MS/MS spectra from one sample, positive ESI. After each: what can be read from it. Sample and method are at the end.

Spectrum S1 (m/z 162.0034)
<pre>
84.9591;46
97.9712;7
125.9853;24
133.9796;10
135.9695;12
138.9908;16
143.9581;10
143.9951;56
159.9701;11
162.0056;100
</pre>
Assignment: Likely inorganic or metal-containing ion. A better scan would help confirm this. (p = 0.78). Eluted at 599 s.

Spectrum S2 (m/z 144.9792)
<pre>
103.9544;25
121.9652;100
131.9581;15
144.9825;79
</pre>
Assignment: Likely inorganic or metal-containing ion. (p = 0.80). Eluted at 522 s.

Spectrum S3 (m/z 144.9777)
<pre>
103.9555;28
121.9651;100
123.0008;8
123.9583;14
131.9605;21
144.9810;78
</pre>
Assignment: Likely inorganic or metal-containing ion. A better scan would help confirm this. (p = 0.78). Eluted at 553 s.

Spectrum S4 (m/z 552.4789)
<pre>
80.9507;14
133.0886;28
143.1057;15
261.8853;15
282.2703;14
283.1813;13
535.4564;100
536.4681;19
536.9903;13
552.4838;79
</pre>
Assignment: Best ion formula, uncertain: C30H66NO7+. Likely class: Organooxygen compounds. A better scan would help confirm this. (p = 0.87). Eluted at 511 s.

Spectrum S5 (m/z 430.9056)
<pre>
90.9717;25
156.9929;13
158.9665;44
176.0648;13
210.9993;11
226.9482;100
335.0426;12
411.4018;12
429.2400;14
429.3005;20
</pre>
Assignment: Likely inorganic or metal-containing ion. A better scan would help confirm this. (p = 0.72). Eluted at 592 s.

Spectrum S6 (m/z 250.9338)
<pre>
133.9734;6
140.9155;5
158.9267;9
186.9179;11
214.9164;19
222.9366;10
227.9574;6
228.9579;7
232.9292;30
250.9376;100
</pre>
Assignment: Likely inorganic or metal-containing ion. A better scan would help confirm this. (p = 0.76). Eluted at 599 s.

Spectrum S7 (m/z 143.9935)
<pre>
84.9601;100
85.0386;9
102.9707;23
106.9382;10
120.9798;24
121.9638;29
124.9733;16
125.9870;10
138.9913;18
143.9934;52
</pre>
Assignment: Likely inorganic or metal-containing ion. (p = 0.80). Eluted at 599 s.

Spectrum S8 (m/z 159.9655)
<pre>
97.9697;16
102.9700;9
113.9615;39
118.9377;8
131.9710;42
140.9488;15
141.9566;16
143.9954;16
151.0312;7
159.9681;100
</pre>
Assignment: Likely inorganic or metal-containing ion. (p = 0.80). Eluted at 601 s.

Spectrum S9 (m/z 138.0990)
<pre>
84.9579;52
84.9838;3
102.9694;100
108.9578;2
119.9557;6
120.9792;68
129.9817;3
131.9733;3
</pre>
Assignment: Likely inorganic or metal-containing ion. (p = 0.80). Eluted at 598 s.

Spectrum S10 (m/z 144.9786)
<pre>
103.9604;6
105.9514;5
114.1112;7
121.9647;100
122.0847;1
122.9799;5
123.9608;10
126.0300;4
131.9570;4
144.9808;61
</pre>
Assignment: Likely inorganic or metal-containing ion. (p = 0.80). Eluted at 591 s.

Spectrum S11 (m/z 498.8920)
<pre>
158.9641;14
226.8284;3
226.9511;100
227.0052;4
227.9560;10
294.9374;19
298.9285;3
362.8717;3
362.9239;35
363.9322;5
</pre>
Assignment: Likely inorganic or metal-containing ion. (p = 0.80). Eluted at 596 s.

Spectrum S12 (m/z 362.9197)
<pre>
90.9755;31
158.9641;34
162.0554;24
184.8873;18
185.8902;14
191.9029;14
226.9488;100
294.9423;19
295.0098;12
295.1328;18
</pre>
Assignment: Likely inorganic or metal-containing ion. (p = 0.80). Eluted at 588 s.

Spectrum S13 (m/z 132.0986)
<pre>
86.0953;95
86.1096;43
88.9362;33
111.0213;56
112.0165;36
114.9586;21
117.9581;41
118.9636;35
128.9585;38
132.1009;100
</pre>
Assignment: No confident match or formula. Eluted at 524 s.

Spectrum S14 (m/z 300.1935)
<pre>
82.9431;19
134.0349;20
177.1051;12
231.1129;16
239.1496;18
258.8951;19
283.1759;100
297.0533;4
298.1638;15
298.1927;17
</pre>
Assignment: Best ion formula, uncertain: C19H26NO2+. A better scan would help confirm this. Some main peaks are unassigned, so the spectrum may be mixed. Eluted at 571 s.

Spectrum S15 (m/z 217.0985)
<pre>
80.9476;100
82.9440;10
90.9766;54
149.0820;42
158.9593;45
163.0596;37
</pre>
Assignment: Likely inorganic or metal-containing ion. A better scan would help confirm this. (p = 0.73). Eluted at 585 s.

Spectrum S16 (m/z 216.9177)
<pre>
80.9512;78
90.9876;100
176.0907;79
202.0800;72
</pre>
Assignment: Likely inorganic or metal-containing ion. A better scan would help confirm this. (p = 0.76). Eluted at 586 s.

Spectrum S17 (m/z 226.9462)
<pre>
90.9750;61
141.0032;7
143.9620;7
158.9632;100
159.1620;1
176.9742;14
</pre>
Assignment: Candidate ion formulas, none certain: C5H5KN2O2PS+ 0.09. Eluted at 590 s.

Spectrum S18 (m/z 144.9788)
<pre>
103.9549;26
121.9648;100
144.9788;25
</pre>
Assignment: Likely inorganic or metal-containing ion. (p = 0.80). Eluted at 521 s.

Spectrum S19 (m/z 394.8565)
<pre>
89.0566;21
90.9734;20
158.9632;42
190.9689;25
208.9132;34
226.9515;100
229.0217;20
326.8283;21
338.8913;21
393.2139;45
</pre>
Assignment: Likely inorganic or metal-containing ion. A better scan would help confirm this. (p = 0.78). Eluted at 587 s.

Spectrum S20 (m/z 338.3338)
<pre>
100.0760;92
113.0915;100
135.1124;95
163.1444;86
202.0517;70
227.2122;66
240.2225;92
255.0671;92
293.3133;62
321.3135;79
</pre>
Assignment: Neutral losses: CH3NO to 293.3133. Eluted at 504 s.

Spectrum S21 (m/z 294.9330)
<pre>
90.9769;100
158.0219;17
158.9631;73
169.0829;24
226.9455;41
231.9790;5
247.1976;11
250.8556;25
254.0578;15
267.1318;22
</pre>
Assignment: Likely inorganic or metal-containing ion. (p = 0.80). Eluted at 589 s.

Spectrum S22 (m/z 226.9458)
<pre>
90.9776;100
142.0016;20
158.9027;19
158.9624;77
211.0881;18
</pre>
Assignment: Likely inorganic or metal-containing ion. A better scan would help confirm this. (p = 0.77). Eluted at 557 s.

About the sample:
Source: Homo sapiens
Instrument: maXis
Study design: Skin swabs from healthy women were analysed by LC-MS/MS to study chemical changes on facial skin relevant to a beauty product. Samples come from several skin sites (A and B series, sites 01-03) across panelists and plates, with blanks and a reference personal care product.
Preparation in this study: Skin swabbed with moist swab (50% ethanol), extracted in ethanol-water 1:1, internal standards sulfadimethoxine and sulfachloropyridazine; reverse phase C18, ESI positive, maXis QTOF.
Sample: extract: ethanol-water 1:1; method: C18 reverse phase, ESI positive, maXis; material: facial skin swab; clinical group: healthy
Study: Shiseido skin samples
Repository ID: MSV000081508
